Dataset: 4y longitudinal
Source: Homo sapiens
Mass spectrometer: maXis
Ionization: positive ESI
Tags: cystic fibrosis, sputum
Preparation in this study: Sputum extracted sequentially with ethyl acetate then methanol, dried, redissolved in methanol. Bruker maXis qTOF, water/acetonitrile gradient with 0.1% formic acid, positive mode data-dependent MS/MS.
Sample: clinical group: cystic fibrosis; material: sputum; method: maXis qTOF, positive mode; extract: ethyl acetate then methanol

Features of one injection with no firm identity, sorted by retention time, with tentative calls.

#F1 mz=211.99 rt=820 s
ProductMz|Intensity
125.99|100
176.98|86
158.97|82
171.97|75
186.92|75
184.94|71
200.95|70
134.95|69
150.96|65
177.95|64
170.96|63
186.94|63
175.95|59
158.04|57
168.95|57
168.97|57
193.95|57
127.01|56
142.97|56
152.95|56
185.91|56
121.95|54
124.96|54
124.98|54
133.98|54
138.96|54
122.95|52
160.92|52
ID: Likely inorganic or metal-containing ion.

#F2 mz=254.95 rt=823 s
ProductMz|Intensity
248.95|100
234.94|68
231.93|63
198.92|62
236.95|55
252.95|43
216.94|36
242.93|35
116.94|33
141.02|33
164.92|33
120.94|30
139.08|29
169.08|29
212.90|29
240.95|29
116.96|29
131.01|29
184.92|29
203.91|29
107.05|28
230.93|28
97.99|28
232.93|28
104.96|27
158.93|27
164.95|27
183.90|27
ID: Likely inorganic or metal-containing ion.

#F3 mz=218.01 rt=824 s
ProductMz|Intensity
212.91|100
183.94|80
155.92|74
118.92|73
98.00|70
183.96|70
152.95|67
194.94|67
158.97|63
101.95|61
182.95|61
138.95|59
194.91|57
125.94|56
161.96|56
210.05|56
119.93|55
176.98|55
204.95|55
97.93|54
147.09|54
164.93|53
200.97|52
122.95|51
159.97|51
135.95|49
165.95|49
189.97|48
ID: Likely inorganic or metal-containing ion.
